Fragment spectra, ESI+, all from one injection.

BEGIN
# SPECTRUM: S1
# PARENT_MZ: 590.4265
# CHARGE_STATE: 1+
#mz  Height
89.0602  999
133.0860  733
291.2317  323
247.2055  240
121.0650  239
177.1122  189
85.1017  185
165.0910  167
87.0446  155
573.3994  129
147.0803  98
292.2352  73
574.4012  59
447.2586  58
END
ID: Tentatively CCCCCCCCCc1ccc(OCCOCCOCCOCCOCCOCCOCCOCCO)cc1 or a related isomer (C31H56O9, [M+NH4]+). Likely class: Phenol ethers. RT 327 s.
Chance of each structure for C31H56O9 [M+NH4]+: 30% CCCCCCCCCc1ccc(OCCOCCOCCOCCOCCOCCOCCOCCO)cc1; 20% CCCCCCC(C)(C)c1ccc(OCCOCCOCCOCCOCCOCCOCCOCCO)cc1; 50% other
Peaks: 85.1017 = C6H13+; 87.0446 = C4H7O2+; 121.0650 = C8H9O+; 147.0803 = C10H11O+; 165.0910 = C10H13O2+; 247.2055 = C17H27O+; 291.2317 = C19H31O2+; 447.2586 = C22H39O9+; 573.3994 = C31H57O9+ (NH3 lost)

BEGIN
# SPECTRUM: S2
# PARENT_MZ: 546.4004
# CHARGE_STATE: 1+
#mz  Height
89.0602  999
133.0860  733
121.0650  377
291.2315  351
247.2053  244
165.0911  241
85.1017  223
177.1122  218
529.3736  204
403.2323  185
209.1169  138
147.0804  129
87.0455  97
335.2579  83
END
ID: Tentatively CCCCCCCCCc1ccc(OCCOCCOCCOCCOCCOCCOCCO)cc1 or a related isomer (C29H52O8, [M+NH4]+). Likely class: Benzene and substituted derivatives. RT 327 s.
Chance of each structure for C29H52O8 [M+NH4]+: 22% CCCCCCCCCc1ccc(OCCOCCOCCOCCOCCOCCOCCO)cc1; 18% CCCCCCC(C)(C)c1ccc(OCCOCCOCCOCCOCCOCCOCCO)cc1; 60% other
Peaks: 85.1017 = C6H13+; 121.0650 = C8H9O+; 147.0804 = C10H11O+; 165.0911 = C10H13O2+; 209.1169 = C12H17O3+; 247.2053 = C17H27O+; 291.2315 = C19H31O2+; 403.2323 = C20H35O8+; 529.3736 = C29H53O8+ (NH3 lost)

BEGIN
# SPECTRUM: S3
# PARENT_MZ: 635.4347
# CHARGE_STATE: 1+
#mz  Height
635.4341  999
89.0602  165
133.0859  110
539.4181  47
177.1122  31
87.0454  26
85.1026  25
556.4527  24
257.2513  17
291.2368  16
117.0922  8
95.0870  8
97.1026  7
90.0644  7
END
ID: Tentatively CCCCCCCCCCCOCCOCCOCCOCCOCCOCCOCCOCCOCCOCCO or a related isomer (C31H64O11, [M+Na]+). Likely class: Organooxygen compounds. This ion alone may not settle the call. RT 322 s.
Peaks: 89.0602 = C4H9O2+; 133.0859 = C6H13O3+; 177.1122 = C8H17O4+; 539.4181 = C28H59O9+ (C3H5NaO2 lost); 635.4341 = precursor

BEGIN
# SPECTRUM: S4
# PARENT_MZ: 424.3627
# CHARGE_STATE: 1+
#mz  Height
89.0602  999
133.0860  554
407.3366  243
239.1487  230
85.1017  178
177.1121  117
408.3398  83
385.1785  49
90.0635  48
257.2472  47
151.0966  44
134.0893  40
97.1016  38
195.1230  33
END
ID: Likely Laureth-5, CCCCCCCCCCCCOCCOCCOCCOCCOCCO or a close isomer (C22H46O6, [M+NH4]+). Likely class: Organooxygen compounds. RT 332 s.
Chance of each structure for C22H46O6 [M+NH4]+: 82% Laureth-5, CCCCCCCCCCCCOCCOCCOCCOCCOCCO; 18% other
Peaks: 85.1017 = C6H13+; 151.0966 = C6H15O4+; 239.1487 = C10H23O6+; 407.3366 = C22H47O6+ (NH3 lost)

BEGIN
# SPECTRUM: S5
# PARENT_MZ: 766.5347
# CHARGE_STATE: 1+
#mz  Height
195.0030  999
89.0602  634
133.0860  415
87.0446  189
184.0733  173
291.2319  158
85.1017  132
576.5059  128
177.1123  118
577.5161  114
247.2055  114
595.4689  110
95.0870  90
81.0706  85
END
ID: Tentative composition C39H76NO13+. This scan alone may not settle the call. RT 324 s.
Peaks: 81.0706 = C6H9+; 85.1017 = C6H13+; 87.0446 = C4H7O2+; 89.0602 = C4H9O2+; 133.0860 = C6H13O3+; 177.1123 = C8H17O4+; 184.0733 = C9H12O4+•; 247.2055 = C17H27O+; 291.2319 = C19H31O2+

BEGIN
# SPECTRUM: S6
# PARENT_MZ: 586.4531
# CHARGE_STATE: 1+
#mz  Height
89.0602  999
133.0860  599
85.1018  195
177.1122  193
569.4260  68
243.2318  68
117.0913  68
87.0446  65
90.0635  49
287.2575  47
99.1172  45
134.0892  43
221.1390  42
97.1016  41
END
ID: Tentatively CCCCCCCCCCCOCCOCCOCCOCCOCCOCCOCCOCCOCCO or a related isomer (C29H60O10, [M+NH4]+). Likely class: Organooxygen compounds. RT 323 s.
Chance of each structure for C29H60O10 [M+NH4]+: 60% CCCCCCCCCCCOCCOCCOCCOCCOCCOCCOCCOCCOCCO; 40% other
Peaks: 85.1018 = C6H13+; 87.0446 = C4H7O2+; 89.0602 = C4H9O2+; 97.1016 = C7H13+; 99.1172 = C7H15+; 117.0913 = C6H13O2+; 133.0860 = C6H13O3+; 177.1122 = C8H17O4+; 221.1390 = C10H21O5+; 243.2318 = C15H31O2+; 287.2575 = C17H35O3+; 569.4260 = C29H61O10+ (NH3 lost)

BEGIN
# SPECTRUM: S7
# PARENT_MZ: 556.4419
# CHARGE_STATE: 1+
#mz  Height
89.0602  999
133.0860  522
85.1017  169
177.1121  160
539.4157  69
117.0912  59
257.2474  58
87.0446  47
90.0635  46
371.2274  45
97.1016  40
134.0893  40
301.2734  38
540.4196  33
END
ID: Tentatively Octaethylene glycol monododecyl ether, CCCCCCCCCCCCOCCOCCOCCOCCOCCOCCOCCOCCO or a related isomer (C28H58O9, [M+NH4]+). Likely class: Organooxygen compounds. RT 331 s.
Chance of each structure for C28H58O9 [M+NH4]+: 58% Octaethylene glycol monododecyl ether, CCCCCCCCCCCCOCCOCCOCCOCCOCCOCCOCCOCCO; 42% other
Peaks: 85.1017 = C6H13+; 87.0446 = C4H7O2+; 89.0602 = C4H9O2+; 117.0912 = C6H13O2+; 133.0860 = C6H13O3+; 177.1121 = C8H17O4+; 257.2474 = C16H33O2+; 371.2274 = C16H35O9+; 539.4157 = C28H59O9+ (NH3 lost)

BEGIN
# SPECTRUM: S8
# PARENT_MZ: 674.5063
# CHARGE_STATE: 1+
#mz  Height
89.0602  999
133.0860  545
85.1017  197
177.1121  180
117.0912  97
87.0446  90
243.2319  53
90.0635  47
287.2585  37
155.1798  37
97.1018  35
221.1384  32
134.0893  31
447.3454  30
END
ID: Tentatively CCCCCCCCCCCOCCOCCOCCOCCOCCOCCOCCOCCOCCOCCOCCO or a related isomer (C33H68O12, [M+NH4]+). Likely class: Organooxygen compounds. RT 321 s.
Chance of each structure for C33H68O12 [M+NH4]+: 62% CCCCCCCCCCCOCCOCCOCCOCCOCCOCCOCCOCCOCCOCCOCCO; 38% other
Peaks: 85.1017 = C6H13+; 87.0446 = C4H7O2+; 89.0602 = C4H9O2+; 117.0912 = C6H13O2+; 133.0860 = C6H13O3+; 177.1121 = C8H17O4+; 243.2319 = C15H31O2+

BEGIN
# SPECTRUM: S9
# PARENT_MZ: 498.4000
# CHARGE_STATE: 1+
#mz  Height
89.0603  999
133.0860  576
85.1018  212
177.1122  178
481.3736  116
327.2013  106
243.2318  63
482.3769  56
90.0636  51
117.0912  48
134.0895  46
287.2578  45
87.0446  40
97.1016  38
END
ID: Tentatively CCCCCCCCCCCOCCOCCOCCOCCOCCOCCOCCO or a related isomer (C25H52O8, [M+NH4]+). Likely class: Organooxygen compounds. RT 324 s.
Chance of each structure for C25H52O8 [M+NH4]+: 56% CCCCCCCCCCCOCCOCCOCCOCCOCCOCCOCCO; 44% other
Peaks: 85.1018 = C6H13+; 87.0446 = C4H7O2+; 89.0603 = C4H9O2+; 117.0912 = C6H13O2+; 133.0860 = C6H13O3+; 177.1122 = C8H17O4+; 243.2318 = C15H31O2+; 327.2013 = C14H31O8+; 481.3736 = C25H53O8+ (NH3 lost)

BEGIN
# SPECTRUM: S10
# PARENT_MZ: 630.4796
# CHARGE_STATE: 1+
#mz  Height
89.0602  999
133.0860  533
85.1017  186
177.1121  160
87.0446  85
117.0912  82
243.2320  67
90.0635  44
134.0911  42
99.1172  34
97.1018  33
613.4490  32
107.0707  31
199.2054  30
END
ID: Tentatively CCCCCCCCCCCOCCOCCOCCOCCOCCOCCOCCOCCOCCOCCO or a related isomer (C31H64O11, [M+NH4]+). Likely class: Organooxygen compounds. RT 322 s.
Chance of each structure for C31H64O11 [M+NH4]+: 58% CCCCCCCCCCCOCCOCCOCCOCCOCCOCCOCCOCCOCCOCCO; 42% other
Peaks: 85.1017 = C6H13+; 87.0446 = C4H7O2+; 89.0602 = C4H9O2+; 117.0912 = C6H13O2+; 133.0860 = C6H13O3+; 177.1121 = C8H17O4+; 243.2320 = C15H31O2+

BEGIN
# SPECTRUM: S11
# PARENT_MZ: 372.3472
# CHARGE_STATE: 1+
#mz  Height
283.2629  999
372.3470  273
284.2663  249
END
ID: Likely 2-hexadecanoyloxyethyl-(2-hydroxyethyl)-dimethylazanium, CCCCCCCCCCCCCCCC(=O)OCC[N+](C)(C)CCO or a close isomer (C22H46NO3, [M]+). RT 326 s.
Chance of each structure for C22H46NO3 [M]+: 82% 2-hexadecanoyloxyethyl-(2-hydroxyethyl)-dimethylazanium, CCCCCCCCCCCCCCCC(=O)OCC[N+](C)(C)CCO; 18% other
Peaks: 283.2629 = C18H35O2+ (C4H11NO lost); 372.3470 = precursor

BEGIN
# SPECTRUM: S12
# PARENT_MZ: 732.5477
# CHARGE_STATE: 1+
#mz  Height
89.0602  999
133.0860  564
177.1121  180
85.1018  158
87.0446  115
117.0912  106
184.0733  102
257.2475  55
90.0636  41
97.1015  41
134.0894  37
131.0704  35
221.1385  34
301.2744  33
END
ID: Tentatively CCCCCCCCCCCCOCCOCCOCCOCCOCCOCCOCCOCCOCCOCCOCCOCCO or a related isomer (C36H74O13, [M+NH4]+). Likely class: Organooxygen compounds. RT 329 s.
Chance of each structure for C36H74O13 [M+NH4]+: 54% CCCCCCCCCCCCOCCOCCOCCOCCOCCOCCOCCOCCOCCOCCOCCOCCO; 46% other
Peaks: 85.1018 = C6H13+; 87.0446 = C4H7O2+; 89.0602 = C4H9O2+; 97.1015 = C7H13+; 117.0912 = C6H13O2+; 133.0860 = C6H13O3+; 177.1121 = C8H17O4+; 184.0733 = C9H12O4+•; 257.2475 = C16H33O2+

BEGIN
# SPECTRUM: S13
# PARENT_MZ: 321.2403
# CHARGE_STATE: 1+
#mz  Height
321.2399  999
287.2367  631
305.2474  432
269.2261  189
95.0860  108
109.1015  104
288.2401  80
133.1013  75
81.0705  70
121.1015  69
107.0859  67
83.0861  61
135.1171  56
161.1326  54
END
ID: Tentative composition C18H34NaO3+. RT 329 s.

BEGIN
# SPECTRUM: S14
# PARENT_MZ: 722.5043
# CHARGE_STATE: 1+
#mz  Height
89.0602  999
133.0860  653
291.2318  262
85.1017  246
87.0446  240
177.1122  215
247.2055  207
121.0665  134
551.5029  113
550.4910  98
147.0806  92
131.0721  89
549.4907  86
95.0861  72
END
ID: Tentatively CCCCCCCCCc1ccc(OCCOCCOCCOCCOCCOCCOCCOCCOCCOCCOCCO)cc1 or a related isomer (C37H68O12, [M+NH4]+). Likely class: Phenol ethers. RT 324 s.
Chance of each structure for C37H68O12 [M+NH4]+: 37% CCCCCCCCCc1ccc(OCCOCCOCCOCCOCCOCCOCCOCCOCCOCCOCCO)cc1; 11% CCCCCCC(C)(C)c1ccc(OCCOCCOCCOCCOCCOCCOCCOCCOCCOCCOCCO)cc1; 6% CCC(C)CCC(CC)c1ccc(OCCOCCOCCOCCOCCOCCOCCOCCOCCOCCOCCO)cc1; 46% other
Peaks: 85.1017 = C6H13+; 87.0446 = C4H7O2+; 89.0602 = C4H9O2+; 95.0861 = C7H11+; 133.0860 = C6H13O3+; 147.0806 = C10H11O+; 177.1122 = C8H17O4+; 247.2055 = C17H27O+; 291.2318 = C19H31O2+; 549.4907 = C35H65O4+; 551.5029 = C35H67O4+

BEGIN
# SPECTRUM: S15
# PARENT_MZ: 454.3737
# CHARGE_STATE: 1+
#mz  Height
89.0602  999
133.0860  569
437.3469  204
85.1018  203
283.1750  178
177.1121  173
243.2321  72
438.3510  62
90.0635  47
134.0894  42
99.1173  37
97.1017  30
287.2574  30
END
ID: Tentatively CCCCCCCCCCCOCCOCCOCCOCCOCCOCCO or a related isomer (C23H48O7, [M+NH4]+). Likely class: Organooxygen compounds. RT 325 s.
Chance of each structure for C23H48O7 [M+NH4]+: 66% CCCCCCCCCCCOCCOCCOCCOCCOCCOCCO; 34% other
Peaks: 85.1018 = C6H13+; 89.0602 = C4H9O2+; 133.0860 = C6H13O3+; 177.1121 = C8H17O4+; 243.2321 = C15H31O2+; 283.1750 = C12H27O7+; 437.3469 = C23H49O7+ (NH3 lost)

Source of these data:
Species: Zea mays
Instrument: Q-Exactive
Method: Q-Exactive LC-MS/MS
Health: infected
Title: 3D-Maize I
